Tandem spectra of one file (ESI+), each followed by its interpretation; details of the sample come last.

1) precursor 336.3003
LARGE, above 50% of base peak: 301.2892, 319.2996 [C20H37N3+•]. MEDIUM, 15-50%: 95.0854 [C7H11+], 109.1011 [C8H13+]. SMALL, below 15%: 97.1011 [C7H13+], 111.1167 [C8H15+], 114.0915 [C6H12NO+], 121.1010 [C9H13+], 123.1170 [C9H15+], 128.1071 [C7H14NO+], 133.1010 [C10H13+], 135.1167 [C10H15+], 137.1328 [C10H17+ (C10H21N3O lost)], 147.1167 [C11H15+ (C9H23N3O lost)], 161.1323 [C12H17+ (C8H21N3O lost)], 170.1541 [C10H20NO+ (C10H18N2 lost)], 189.1642 [C14H21+ (C6H17N3O lost)], 198.1853 [C12H24NO+ (C8H14N2 lost)].
ID: Tentative composition C20H38N3O+. This scan alone may not settle the call. Estimated probability 0.74. Observed at 1149 s.

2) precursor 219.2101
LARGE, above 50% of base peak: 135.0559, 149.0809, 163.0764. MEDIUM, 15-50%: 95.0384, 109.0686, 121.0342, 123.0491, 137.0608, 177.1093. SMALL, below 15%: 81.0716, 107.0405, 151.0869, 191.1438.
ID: Composition C16H27+; not identified further. This scan alone may not settle the call. Much of the strong signal is not assigned to this ion. Observed at 1171 s.

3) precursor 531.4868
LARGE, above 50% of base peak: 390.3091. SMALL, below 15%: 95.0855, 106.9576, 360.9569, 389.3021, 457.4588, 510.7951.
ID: Tentative composition C34H63N2O2+. This scan alone may not settle the call. Much of the strong signal is not assigned to this ion. Observed at 1171 s.

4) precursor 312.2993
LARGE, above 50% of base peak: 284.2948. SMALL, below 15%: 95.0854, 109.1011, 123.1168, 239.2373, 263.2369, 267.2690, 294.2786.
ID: Low-mass fragments fit 109.1011 C8H13+, 95.0854 C7H11+. Tentative formulas, best first: C18H38N3O+, score 0.14. Observed at 1186 s.

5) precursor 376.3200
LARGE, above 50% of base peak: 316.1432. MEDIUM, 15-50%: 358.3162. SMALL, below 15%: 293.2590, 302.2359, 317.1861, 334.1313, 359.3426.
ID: Tentative composition C24H42NO2+. Much of the strong signal is not assigned to this ion. Observed at 1209 s.

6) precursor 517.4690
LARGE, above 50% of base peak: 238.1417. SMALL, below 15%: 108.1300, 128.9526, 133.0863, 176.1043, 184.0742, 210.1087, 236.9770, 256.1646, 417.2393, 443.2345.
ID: Tentative composition C31H62N2NaO2+. Another ion of the same compound would help confirm this. Observed at 1212 s.

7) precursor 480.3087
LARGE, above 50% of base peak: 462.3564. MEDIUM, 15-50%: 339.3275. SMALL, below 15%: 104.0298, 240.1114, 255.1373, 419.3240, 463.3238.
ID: Composition C23H47NO7P+; not identified further. This scan alone may not settle the call. Much of the strong signal is not assigned to this ion. Observed at 1221 s.

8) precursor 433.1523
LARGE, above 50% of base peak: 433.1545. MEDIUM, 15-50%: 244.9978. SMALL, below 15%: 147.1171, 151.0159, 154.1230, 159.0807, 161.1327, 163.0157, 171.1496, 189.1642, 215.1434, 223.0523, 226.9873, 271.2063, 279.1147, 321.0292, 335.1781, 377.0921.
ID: Mass differences fit C4H8 to 377.0921. Low-mass fragments fit 171.1496 C9H19N2O+, 161.1327 C12H17+, 154.1230 C9H16NO+, 147.1171 C11H15+. Observed at 1228 s.

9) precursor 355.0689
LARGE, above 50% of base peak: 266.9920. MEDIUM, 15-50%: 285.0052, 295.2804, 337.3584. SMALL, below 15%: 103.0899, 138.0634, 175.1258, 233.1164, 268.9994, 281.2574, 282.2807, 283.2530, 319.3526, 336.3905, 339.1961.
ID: Reads as siloxane background ion. This scan alone may not settle the call. Estimated probability 0.93. Observed at 1231 s.

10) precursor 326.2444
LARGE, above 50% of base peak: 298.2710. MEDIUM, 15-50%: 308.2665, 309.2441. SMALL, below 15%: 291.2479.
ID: Tentative composition C20H33NNaO+. Another ion of the same compound would help confirm this. Much of the strong signal is not assigned to this ion. Observed at 1232 s.

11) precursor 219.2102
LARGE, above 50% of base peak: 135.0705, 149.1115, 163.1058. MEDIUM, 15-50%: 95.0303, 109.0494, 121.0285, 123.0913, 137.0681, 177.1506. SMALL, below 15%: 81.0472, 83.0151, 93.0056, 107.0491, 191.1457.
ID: Composition C16H27+; not identified further. This scan alone may not settle the call. Much of the strong signal is not assigned to this ion. Observed at 1236 s.

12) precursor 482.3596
LARGE, above 50% of base peak: 104.0343 [C3H6NO3+]. MEDIUM, 15-50%: 465.4152. SMALL, below 15%: 180.9610, 184.0230, 240.0819, 241.0751, 283.1414, 464.3784.
ID: Likely the lipid LPC O-16:0 (C24H52NO6P, [M+H]+). This scan alone may not settle the call. Estimated probability 0.78. Observed at 1246 s.

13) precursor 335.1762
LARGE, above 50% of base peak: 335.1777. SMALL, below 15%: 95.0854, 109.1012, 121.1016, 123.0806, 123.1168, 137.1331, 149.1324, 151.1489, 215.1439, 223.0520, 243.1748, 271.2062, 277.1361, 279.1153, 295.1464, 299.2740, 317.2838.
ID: Mass differences fit C4H8 to 279.1153. Low-mass fragments fit 151.1489 C11H19+, 149.1324 C11H17+, 137.1331 C10H17+, 123.1168 C9H15+, 123.0806 C8H11O+, 121.1016 C9H13+, 109.1012 C8H13+, 95.0854 C7H11+. Observed at 1261 s.

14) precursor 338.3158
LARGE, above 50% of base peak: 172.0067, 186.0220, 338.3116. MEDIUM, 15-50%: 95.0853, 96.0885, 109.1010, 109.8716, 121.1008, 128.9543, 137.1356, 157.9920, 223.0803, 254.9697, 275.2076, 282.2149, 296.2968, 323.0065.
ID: Low-mass fragments fit 121.1008 C9H13+, 109.1010 C8H13+, 95.0853 C7H11+. Observed at 1267 s.

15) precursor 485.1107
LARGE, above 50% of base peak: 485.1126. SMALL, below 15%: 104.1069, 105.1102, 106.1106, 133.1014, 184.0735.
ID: Low-mass fragments fit 133.1014 C10H13+, 104.1069 C5H14NO+. Possible markers: 104.1069 (choline). Observed at 1268 s.

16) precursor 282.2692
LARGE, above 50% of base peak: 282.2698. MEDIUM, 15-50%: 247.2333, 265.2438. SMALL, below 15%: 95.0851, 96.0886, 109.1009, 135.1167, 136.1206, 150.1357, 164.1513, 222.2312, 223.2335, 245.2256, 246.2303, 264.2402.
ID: Mass differences fit NH3 to 265.2438, H2O + NH3 to 247.2333. Observed at 1271 s.

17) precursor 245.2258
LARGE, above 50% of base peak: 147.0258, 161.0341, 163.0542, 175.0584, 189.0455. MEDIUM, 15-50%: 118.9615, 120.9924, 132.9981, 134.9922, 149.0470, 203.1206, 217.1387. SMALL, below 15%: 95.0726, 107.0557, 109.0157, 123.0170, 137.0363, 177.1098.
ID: Tentative composition C18H29+. Another ion of the same compound would help confirm this. Much of the strong signal is not assigned to this ion. Observed at 1276 s.

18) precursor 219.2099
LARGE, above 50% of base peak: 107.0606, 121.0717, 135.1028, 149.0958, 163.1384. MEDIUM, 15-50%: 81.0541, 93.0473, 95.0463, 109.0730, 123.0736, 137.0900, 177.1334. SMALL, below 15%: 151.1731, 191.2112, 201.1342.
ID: Composition C16H27+; not identified further. This scan alone may not settle the call. Much of the strong signal is not assigned to this ion. Observed at 1300 s.

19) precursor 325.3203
LARGE, above 50% of base peak: 95.0853 [C7H11+], 97.1009 [C7H13+], 109.1012 [C8H13+], 111.1172 [C8H15+], 123.1167 [C9H15+], 137.1333 [C10H17+ (C10H24N2O lost)]. MEDIUM, 15-50%: 105.0330, 121.1027, 123.0813 [C8H11O+], 135.1174 [C10H15+ (C10H26N2O lost)], 149.1323 [C11H17+ (C9H24N2O lost)], 165.1640 [C12H21+ (C8H20N2O lost)], 177.1636 [C13H21+ (C7H20N2O lost)], 244.0219, 265.9868, 282.3167 [C19H40N+ (HNCO lost)], 307.2586, 307.2985.
ID: Tentative composition C20H41N2O+. Estimated probability 0.66. Observed at 1300 s.

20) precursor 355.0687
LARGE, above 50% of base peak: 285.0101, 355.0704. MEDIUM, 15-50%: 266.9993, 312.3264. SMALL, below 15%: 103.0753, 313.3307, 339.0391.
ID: Reads as siloxane background ion. Estimated probability 0.95. Observed at 1310 s.

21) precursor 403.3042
LARGE, above 50% of base peak: 283.2632 [C18H35O2+ (C4H8O4 lost)]. MEDIUM, 15-50%: 284.2668, 343.1802. SMALL, below 15%: 95.0862 [C7H11+], 109.1010 [C8H13+], 123.0419, 123.0809 [C8H11O+], 123.1163 [C9H15+], 135.1171 [C10H15+], 149.0604 [C9H9O2+], 163.1466, 169.1176, 181.0827, 195.1388 [C12H19O2+], 255.1216, 341.1635, 347.1430, 359.9371.
ID: Tentative composition C22H43O6+. This scan alone may not settle the call. Estimated probability 0.79. Observed at 1317 s.
Possible structures for C22H42O6 [M+H]+ (probability): Span 40, CCCCCCCCCCCCCCCC(=O)OCC(O)C1OCC(O)C1O (12%); 2-[2-(2-hexadecanoyloxyethoxy)ethoxy]acetic acid, CCCCCCCCCCCCCCCC(=O)OCCOCCOCC(=O)O (3%); other (85%)

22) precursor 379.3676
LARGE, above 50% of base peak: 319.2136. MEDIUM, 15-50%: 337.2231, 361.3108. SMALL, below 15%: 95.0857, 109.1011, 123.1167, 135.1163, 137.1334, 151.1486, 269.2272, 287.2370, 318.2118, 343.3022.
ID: Low-mass fragments fit 135.1163 C10H15+, 123.1167 C9H15+, 109.1011 C8H13+, 95.0857 C7H11+. Observed at 1318 s.

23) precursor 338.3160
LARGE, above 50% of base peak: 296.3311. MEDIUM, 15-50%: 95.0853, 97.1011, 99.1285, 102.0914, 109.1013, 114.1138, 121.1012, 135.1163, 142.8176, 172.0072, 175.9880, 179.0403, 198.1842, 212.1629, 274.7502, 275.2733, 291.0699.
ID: Low-mass fragments fit 135.1163 C10H15+, 121.1012 C9H13+, 109.1013 C8H13+, 102.0914 C5H12NO+, 97.1011 C7H13+, 95.0853 C7H11+. Observed at 1327 s.

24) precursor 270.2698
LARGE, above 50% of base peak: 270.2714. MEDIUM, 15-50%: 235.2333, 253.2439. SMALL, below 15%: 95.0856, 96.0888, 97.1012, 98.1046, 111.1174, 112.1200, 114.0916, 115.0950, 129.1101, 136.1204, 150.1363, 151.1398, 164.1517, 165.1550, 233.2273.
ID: Mass differences fit NH3 to 253.2439, H2O + NH3 to 235.2333. Observed at 1329 s.

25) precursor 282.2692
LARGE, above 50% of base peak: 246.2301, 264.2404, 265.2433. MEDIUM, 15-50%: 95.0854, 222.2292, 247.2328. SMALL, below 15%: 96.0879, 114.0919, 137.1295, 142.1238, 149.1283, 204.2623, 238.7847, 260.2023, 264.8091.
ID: Mass differences fit NH3 to 265.2433, H2O + NH3 to 247.2328. Observed at 1332 s.

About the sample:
Organism or sample type: Homo sapiens
Mass spectrometer: LTQ Orbitrap Velos
Run details: time: 12 hours; material: Calu-3 2B4 cells; treatment: MERS-CoV delta4b mutant infection; method: lipidomics, positive mode
Dataset: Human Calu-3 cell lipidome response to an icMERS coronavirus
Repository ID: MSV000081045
